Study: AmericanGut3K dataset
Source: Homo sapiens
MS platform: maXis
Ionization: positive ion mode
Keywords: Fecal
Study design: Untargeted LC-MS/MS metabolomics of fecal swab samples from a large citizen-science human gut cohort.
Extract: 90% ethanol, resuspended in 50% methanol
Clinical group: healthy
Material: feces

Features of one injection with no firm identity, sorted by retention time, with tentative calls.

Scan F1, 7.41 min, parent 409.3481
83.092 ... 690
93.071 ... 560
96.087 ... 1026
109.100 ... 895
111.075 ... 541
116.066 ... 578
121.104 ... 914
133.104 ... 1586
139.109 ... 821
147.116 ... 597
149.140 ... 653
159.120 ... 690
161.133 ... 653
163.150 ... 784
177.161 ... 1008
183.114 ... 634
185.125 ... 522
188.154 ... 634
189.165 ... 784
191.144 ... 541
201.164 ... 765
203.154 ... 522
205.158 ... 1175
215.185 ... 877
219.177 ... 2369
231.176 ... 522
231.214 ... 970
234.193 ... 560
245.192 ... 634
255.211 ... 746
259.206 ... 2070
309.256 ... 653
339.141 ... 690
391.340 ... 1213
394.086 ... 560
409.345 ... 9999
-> Tentative composition C29H45O+. Possibly formed in the source.

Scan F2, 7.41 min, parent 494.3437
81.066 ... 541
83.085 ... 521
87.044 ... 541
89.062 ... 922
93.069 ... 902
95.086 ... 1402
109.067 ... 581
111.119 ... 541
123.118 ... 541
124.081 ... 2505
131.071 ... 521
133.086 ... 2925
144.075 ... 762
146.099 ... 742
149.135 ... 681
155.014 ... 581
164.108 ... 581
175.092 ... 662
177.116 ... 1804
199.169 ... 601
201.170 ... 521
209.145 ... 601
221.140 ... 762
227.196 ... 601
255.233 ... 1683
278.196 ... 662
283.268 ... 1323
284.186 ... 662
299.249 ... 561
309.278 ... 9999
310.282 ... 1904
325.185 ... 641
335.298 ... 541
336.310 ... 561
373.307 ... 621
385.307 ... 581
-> By mass alone: 123.118 C9H15+, 95.086 C7H11+, 87.044 C4H7O2+, 83.085 C6H11+. No formula scored well. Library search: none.

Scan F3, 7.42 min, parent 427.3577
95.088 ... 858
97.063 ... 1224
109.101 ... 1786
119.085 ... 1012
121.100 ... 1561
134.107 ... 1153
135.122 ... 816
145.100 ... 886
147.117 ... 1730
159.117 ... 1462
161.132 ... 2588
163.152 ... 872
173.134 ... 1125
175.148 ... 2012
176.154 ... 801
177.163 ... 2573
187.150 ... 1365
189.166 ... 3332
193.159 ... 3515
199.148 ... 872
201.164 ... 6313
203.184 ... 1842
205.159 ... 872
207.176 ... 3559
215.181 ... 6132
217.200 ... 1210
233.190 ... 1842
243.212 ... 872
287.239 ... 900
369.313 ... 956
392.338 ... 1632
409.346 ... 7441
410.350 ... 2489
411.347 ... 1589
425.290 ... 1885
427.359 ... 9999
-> C29H47O2+; most likely C29H46O2 as [M+H]+. No structure assigned.
Annotated peaks: m/z 427.359 precursor; m/z 409.346 C29H45O+; m/z 287.239 C20H31O+; m/z 243.212 C18H27+; m/z 233.190 C16H25O+; m/z 215.181 C16H23+; m/z 207.176 C14H23O+; m/z 205.159 C14H21O+; m/z 201.164 C15H21+; m/z 199.148 C15H19+; m/z 193.159 C13H21O+; m/z 187.150 C14H19+; m/z 175.148 C13H19+; m/z 173.134 C13H17+; m/z 159.117 C12H15+; m/z 147.117 C11H15+; m/z 119.085 C9H11+; m/z 109.101 C8H13+

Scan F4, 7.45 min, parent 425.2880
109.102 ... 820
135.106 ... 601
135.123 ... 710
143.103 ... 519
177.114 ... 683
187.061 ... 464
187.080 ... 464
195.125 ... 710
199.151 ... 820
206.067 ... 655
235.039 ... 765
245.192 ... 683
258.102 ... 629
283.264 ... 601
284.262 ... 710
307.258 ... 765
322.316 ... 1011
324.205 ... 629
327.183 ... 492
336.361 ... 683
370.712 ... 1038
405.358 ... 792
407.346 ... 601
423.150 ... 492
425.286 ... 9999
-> Tentative composition C22H42NaO6+. This scan alone may not settle the call.

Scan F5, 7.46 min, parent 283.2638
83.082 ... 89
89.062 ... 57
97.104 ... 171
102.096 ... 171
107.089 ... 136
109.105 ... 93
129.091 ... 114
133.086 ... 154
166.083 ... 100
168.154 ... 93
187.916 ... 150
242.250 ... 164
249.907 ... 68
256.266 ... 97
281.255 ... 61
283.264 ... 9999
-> Tentative composition C18H35O2+.

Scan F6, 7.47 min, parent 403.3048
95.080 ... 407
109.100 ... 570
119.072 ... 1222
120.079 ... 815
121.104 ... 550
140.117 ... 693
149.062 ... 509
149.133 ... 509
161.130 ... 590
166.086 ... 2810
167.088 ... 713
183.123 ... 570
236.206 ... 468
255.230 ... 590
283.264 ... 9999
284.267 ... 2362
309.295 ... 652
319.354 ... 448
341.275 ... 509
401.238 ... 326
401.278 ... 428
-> [M+H]+ of C22H42O6; a weak lead is 2-[2-(2-hexadecanoyloxyethoxy)ethoxy]acetic acid, CCCCCCCCCCCCCCCC(=O)OCCOCCOCC(=O)O or something close to it.
Structure candidates for C22H42O6 [M+H]+, most likely first: 69% 2-[2-(2-hexadecanoyloxyethoxy)ethoxy]acetic acid, CCCCCCCCCCCCCCCC(=O)OCCOCCOCC(=O)O; 31% none of these
Annotated peaks: m/z 283.264 C18H35O2+; m/z 149.133 C11H17+

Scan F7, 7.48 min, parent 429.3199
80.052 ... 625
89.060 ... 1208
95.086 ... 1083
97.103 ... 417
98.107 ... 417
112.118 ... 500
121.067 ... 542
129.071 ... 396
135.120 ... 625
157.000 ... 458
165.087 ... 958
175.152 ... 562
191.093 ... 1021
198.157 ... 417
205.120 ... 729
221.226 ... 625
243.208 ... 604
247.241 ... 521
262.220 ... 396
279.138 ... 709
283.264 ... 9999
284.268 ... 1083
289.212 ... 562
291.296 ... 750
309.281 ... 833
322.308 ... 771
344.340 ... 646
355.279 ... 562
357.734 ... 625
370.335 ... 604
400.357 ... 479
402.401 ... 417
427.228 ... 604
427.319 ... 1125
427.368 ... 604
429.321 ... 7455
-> Tentative composition C24H45O6+. This scan alone may not settle the call.
Annotated peaks: m/z 429.321 precursor; m/z 309.281 C20H37O2+; m/z 283.264 C18H35O2+; m/z 221.226 C16H29+; m/z 191.093 C8H15O5+; m/z 95.086 C7H11+

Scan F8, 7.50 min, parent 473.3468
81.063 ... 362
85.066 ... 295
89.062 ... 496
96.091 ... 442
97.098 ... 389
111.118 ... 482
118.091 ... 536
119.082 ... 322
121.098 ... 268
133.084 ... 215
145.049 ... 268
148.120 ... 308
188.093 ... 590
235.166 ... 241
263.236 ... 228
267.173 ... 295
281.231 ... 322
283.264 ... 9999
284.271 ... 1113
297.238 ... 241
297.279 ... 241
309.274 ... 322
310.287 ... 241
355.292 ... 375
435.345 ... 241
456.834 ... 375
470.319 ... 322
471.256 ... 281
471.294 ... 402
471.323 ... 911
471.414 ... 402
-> Tentative composition C26H49O7+. This scan alone may not settle the call.
Structure candidates for C26H48O7 [M+H]+, most likely first: 6% 6-[2-(2-hexadecanoyloxyethoxy)ethoxy]-6-oxohexanoic acid, CCCCCCCCCCCCCCCC(=O)OCCOCCOC(=O)CCCCC(=O)O (in silico); 4% bkos#36, CC1OC(OCCCCCCCCCCCCCCCCCC(=O)CC(=O)O)C(O)CC1O; 90% none of these
Annotated peaks: m/z 283.264 C18H35O2+; m/z 111.118 C8H15+
